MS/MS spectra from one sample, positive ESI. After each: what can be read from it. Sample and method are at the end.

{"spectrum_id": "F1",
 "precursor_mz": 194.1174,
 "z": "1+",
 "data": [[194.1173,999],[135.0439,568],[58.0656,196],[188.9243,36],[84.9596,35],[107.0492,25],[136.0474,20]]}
[M]+ of C11H16NO2; best candidate, uncertain: (4-carboxyphenyl)methyl-trimethylazanium, C[N+](C)(C)Cc1ccc(C(=O)O)cc1. Confidence 0.57. Retention 94 s.
Peaks:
  58.0656 = C3H8N+ (loss of C8H8O2)
  107.0492 = C7H7O+ (loss of C4H9NO)
  135.0439 = C8H7O2+ (loss of C3H9N)
  194.1173 = precursor
Chance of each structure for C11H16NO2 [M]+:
  (4-carboxyphenyl)methyl-trimethylazanium, C[N+](C)(C)Cc1ccc(C(=O)O)cc1 (0.57)
  (3-carboxyphenyl)methyl-trimethylazanium, C[N+](C)(C)Cc1cccc(C(=O)O)c1 (0.06)
  not listed (0.37)

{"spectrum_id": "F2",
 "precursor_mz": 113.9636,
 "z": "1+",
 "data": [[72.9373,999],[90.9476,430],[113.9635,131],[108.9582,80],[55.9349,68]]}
Probably not a sample metabolite as such: iron adduct ion, FeC2H4NO+. Confidence 0.97. Retention 97 s.

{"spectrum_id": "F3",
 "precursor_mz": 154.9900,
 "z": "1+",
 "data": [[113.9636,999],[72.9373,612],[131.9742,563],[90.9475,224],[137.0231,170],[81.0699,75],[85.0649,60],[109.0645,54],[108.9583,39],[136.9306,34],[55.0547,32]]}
Reads as inorganic or metal-containing ion. Confidence 0.80. Retention 98 s.

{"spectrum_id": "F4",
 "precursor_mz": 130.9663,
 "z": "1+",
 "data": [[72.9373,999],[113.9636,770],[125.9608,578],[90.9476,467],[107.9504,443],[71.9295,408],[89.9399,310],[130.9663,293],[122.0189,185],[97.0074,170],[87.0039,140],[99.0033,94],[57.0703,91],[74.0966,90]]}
Probably not a sample metabolite as such: iron adduct ion, FeC2H5NO2+. Confidence 0.97. Retention 99 s.

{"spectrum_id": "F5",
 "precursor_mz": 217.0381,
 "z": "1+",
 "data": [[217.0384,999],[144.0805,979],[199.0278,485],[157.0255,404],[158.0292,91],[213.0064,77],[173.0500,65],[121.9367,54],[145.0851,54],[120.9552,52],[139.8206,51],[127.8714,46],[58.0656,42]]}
Mass differences fit H2O to 199.0278. Retention 100 s.

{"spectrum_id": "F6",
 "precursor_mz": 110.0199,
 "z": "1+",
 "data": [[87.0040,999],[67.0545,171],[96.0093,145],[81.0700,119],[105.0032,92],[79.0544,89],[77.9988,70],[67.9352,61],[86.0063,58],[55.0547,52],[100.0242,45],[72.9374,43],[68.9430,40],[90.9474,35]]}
Probably not a sample metabolite as such: magnesium adduct ion, MgC2H4N3O+. A better scan would help confirm this. Confidence 0.89. Retention 102 s.

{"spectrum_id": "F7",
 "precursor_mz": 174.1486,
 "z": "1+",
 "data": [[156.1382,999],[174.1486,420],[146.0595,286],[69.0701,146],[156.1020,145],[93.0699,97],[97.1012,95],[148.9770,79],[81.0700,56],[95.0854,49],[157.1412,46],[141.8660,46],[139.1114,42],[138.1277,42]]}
[M+H]+ of C9H19NO2; best candidate, uncertain: 9-aminononanoic acid, NCCCCCCCCC(=O)O. Confidence 0.65. Retention 104 s.
Peaks:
  69.0701 = C5H9+ (loss of C4H11NO2)
  81.0700 = C6H9+ (loss of C3H11NO2)
  93.0699 = C7H9+ (loss of C2H11NO2)
  95.0854 = C7H11+ (loss of C2H9NO2)
  97.1012 = C7H13+ (loss of C2H7NO2)
  138.1277 = C9H16N+ (loss of 2 H2O)
  139.1114 = C9H15O+ (loss of H2O + NH3)
  156.1382 = C9H18NO+ (loss of H2O)
  174.1486 = precursor
Chance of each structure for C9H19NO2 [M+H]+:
  9-aminononanoic acid, NCCCCCCCCC(=O)O (0.65)
  not listed (0.35)

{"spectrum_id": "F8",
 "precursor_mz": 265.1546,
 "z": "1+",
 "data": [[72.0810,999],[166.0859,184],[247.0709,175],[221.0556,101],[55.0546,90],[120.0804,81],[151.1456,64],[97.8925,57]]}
[M+H]+ of C14H20N2O3; a weak lead is Valylphenylalanine, CC(C)C(N)C(=O)NC(Cc1ccccc1)C(=O)O or something close to it. Likely class: Carboxylic acids and derivatives. Confidence 0.52. Retention 110 s.
Peaks:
  55.0546 = C4H7+
  72.0810 = C4H10N+ (loss of C10H11NO3)
  120.0804 = C8H10N+ (loss of C6H11NO3)
  166.0859 = C9H12NO2+ (loss of C5H9NO)
Chance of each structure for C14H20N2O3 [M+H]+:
  Valylphenylalanine, CC(C)C(N)C(=O)NC(Cc1ccccc1)C(=O)O (0.52)
  not listed (0.48)

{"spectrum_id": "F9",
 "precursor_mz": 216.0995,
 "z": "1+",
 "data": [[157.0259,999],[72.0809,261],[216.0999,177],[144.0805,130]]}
Ion C11H15NNaO2+, likely [M+Na]+ of C11H15NO2; structure open. Confidence 0.74. Retention 113 s.
Peaks:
  72.0809 = C4H10N+ (loss of C7H5NaO2)
  144.0805 = C10H10N+ (loss of CH5NaO2)
  157.0259 = C8H6NaO2+ (loss of C3H9N)
  216.0999 = precursor

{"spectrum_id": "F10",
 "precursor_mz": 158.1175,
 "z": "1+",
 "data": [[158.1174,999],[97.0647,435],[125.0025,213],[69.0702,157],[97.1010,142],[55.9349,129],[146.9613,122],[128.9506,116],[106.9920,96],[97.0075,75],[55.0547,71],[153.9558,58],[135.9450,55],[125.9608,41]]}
Ion formula C8H16NO2+; adduct and structure open. A better scan would help confirm this. Retention 115 s.

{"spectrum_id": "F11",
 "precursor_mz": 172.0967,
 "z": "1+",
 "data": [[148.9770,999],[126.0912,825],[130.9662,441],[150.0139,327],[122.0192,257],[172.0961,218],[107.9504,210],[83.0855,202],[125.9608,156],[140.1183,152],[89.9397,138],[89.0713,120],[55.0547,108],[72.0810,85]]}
Best ion formula, uncertain: C8H14NO3+. The call may need more than this one scan. Much of the strong signal is not assigned to this ion. Retention 117 s.

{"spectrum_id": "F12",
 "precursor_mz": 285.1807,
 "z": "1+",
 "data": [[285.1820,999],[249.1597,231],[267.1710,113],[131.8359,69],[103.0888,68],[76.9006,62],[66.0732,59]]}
Best ion formula, uncertain: C14H25N2O4+. Confidence 0.71. Retention 118 s.
Peaks:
  249.1597 = C14H21N2O2+ (loss of 2 H2O)
  267.1710 = C14H23N2O3+ (loss of H2O)
  285.1820 = precursor
Chance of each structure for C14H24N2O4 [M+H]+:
  OCCN(CCO)c1ccccc1N(CCO)CCO (0.22)
  CC(C)(C)CCc1nc2n(c1CO)CC(O)C(O)C2O (0.11)
  OCCN(CCO)c1cccc(N(CCO)CCO)c1 (0.04)
  not listed (0.63)

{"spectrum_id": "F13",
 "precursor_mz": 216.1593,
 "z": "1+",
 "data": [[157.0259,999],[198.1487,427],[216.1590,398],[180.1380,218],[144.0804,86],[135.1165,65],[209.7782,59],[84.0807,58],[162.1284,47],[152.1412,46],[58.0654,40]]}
Best ion formula, uncertain: C11H22NO3+. Retention 119 s.

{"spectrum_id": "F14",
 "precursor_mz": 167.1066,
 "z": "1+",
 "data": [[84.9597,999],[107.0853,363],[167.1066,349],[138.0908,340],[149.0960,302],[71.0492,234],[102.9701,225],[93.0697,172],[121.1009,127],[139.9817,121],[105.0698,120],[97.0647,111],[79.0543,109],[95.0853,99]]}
Ion formula C10H15O2+; adduct and structure open. Retention 120 s.

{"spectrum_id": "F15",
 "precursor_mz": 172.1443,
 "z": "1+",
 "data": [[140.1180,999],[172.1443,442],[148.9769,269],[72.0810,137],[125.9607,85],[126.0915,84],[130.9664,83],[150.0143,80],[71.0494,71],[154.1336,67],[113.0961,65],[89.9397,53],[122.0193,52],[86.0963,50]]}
Best ion formula, uncertain: C8H18N3O+. Confidence 0.78. Retention 121 s.
Peaks:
  71.0494 = C4H7O+ (loss of C4H11N3)
  72.0810 = C4H10N+ (loss of C4H8N2O)
  86.0963 = C5H12N+ (loss of C3H6N2O)
  113.0961 = C7H13O+ (loss of CH5N3)
  126.0915 = C7H12NO+ (loss of CH6N2)
  140.1180 = C7H14N3+ (loss of CH4O)
  154.1336 = C8H16N3+ (loss of H2O)
  172.1443 = precursor

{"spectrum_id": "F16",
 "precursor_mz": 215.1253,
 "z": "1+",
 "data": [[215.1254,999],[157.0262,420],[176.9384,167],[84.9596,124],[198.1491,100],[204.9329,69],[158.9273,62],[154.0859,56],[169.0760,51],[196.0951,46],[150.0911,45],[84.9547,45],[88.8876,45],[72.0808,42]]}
Small ions: 154.0859 C8H12NO2+, 72.0808 C4H10N+. Retention 123 s.

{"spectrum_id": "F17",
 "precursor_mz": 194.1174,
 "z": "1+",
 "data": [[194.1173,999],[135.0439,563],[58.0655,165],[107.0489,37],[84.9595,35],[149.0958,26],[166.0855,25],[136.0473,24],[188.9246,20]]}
[M]+ of C11H16NO2; best candidate, uncertain: (4-carboxyphenyl)methyl-trimethylazanium, C[N+](C)(C)Cc1ccc(C(=O)O)cc1. Confidence 0.56. Retention 124 s.
Peaks:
  58.0655 = C3H8N+ (loss of C8H8O2)
  107.0489 = C7H7O+ (loss of C4H9NO)
  135.0439 = C8H7O2+ (loss of C3H9N)
  149.0958 = C10H13O+ (loss of CH3NO)
  166.0855 = C9H12NO2+ (loss of C2H4)
  194.1173 = precursor
Chance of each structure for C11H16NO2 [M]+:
  (4-carboxyphenyl)methyl-trimethylazanium, C[N+](C)(C)Cc1ccc(C(=O)O)cc1 (0.56)
  (3-carboxyphenyl)methyl-trimethylazanium, C[N+](C)(C)Cc1cccc(C(=O)O)c1 (0.06)
  not listed (0.38)

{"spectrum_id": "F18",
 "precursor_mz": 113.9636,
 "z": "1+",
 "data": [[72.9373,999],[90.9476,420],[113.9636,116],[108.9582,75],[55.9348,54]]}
Probably not a sample metabolite as such: iron adduct ion, FeC2H4NO+. Confidence 0.97. Retention 127 s.

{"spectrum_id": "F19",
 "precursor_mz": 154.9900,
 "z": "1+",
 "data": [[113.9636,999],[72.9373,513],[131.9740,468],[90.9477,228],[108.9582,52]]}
Reads as inorganic or metal-containing ion. Confidence 0.80. Retention 128 s.

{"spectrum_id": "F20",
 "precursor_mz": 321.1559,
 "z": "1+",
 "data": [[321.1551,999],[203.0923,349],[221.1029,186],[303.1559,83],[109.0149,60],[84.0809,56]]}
Best ion formula, uncertain: C15H21N4O4+. A better scan would help confirm this. Confidence 0.72. Retention 128 s.
Peaks:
  84.0809 = C5H10N+
  203.0923 = C10H11N4O+ (loss of C5H10O3)
  221.1029 = C10H13N4O2+ (loss of C5H8O2)
  321.1551 = precursor

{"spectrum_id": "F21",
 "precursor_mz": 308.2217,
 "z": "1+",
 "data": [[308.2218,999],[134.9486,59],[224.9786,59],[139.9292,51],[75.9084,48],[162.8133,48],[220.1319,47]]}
Best ion formula, uncertain: C18H30NO3+. Retention 129 s.

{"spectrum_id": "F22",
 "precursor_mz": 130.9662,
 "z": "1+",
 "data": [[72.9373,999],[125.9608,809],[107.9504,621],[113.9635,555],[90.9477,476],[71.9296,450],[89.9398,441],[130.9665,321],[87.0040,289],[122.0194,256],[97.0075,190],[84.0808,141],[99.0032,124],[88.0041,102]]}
Probably not a sample metabolite as such: iron adduct ion, FeC2H5NO2+. Confidence 0.97. Retention 129 s.

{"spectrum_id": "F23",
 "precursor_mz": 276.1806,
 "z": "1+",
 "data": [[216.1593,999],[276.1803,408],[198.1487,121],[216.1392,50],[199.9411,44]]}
Best ion formula, uncertain: C13H26NO5+. Confidence 0.89. Retention 129 s.
Peaks:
  198.1487 = C11H20NO2+ (loss of C2H6O3)
  216.1593 = C11H22NO3+ (loss of C2H4O2)
  276.1803 = precursor

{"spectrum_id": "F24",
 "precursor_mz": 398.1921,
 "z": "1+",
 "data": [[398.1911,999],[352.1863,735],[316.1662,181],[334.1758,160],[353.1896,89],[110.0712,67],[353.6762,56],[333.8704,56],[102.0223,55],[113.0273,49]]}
Tentative formulas, best first: C18H28N3O7+ (61% of fragment height). Top candidate: [M+H]+ of C18H27N3O7. Under C18H28N3O7+: main product ions: 352.1863 C17H26N3O5+, 334.1758 C17H24N3O4+, 316.1662 C17H22N3O3+, 110.0712 C5H8N3+. Mass differences fit CH2O2 to 352.1863, CH2O2 + H2O to 334.1758. Retention 131 s.

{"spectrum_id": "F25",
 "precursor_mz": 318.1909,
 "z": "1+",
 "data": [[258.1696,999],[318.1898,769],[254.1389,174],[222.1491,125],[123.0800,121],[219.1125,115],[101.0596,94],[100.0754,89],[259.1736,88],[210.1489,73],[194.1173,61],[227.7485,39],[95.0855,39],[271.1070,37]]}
Best ion formula, uncertain: C15H28NO6+. Confidence 0.69. Retention 133 s.
Peaks:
  100.0754 = C5H10NO+
  101.0596 = C5H9O2+
  123.0800 = C8H11O+ (loss of C7H17NO5)
  210.1489 = C12H20NO2+ (loss of C3H8O4)
  222.1491 = C13H20NO2+ (loss of C2H8O4)
  254.1389 = C13H20NO4+ (loss of C2H8O2)
  258.1696 = C13H24NO4+ (loss of C2H4O2)
  318.1898 = precursor

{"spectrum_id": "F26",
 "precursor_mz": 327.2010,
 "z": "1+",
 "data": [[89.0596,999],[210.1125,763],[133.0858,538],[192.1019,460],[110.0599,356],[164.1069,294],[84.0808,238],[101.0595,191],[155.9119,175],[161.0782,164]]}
Small ions: 164.1069 C10H14NO+, 133.0858 C6H13O3+, 110.0599 C6H8NO+, 101.0595 C5H9O2+, 89.0596 C4H9O2+, 84.0808 C5H10N+. Commonly read as 133.0858 (polyethylene glycol unit), 89.0596 (polyethylene glycol unit), 84.0808 (lysine or pipecolate immonium), though other structures fit. Retention 134 s.

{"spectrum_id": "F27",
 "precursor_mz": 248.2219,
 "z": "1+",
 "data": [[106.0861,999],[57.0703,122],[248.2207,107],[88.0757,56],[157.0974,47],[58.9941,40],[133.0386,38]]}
Ion C13H30NO3+, likely [M+H]+ of C13H29NO3; structure open. Likely class: Organonitrogen compounds. Confidence 0.81. Retention 134 s.
Peaks:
  57.0703 = C4H9+ (loss of C9H21NO3)
  88.0757 = C4H10NO+ (loss of C9H20O2)
  106.0861 = C4H12NO2+ (loss of C9H18O)
  248.2207 = precursor

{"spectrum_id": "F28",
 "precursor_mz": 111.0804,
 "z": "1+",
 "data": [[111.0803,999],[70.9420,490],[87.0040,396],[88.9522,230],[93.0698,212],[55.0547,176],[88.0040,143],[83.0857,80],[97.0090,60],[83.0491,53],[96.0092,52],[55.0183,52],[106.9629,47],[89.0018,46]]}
Ion formula C7H11O+; adduct and structure open. Retention 135 s.

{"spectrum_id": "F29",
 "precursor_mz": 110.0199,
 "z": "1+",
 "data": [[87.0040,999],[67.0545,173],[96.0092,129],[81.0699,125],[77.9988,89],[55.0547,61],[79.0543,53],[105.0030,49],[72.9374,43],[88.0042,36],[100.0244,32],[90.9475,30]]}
Probably not a sample metabolite as such: magnesium adduct ion, MgC2H4N3O+. A better scan would help confirm this. Confidence 0.90. Retention 136 s.

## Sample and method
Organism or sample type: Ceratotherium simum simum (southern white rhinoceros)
Instrument: Q Exactive
Method: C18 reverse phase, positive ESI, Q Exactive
Material: feces
Health: healthy
Sex: female
Extract: methanol-water (1:1)
Project: SD Zoo - Rhino fecal samples 2019
MassIVE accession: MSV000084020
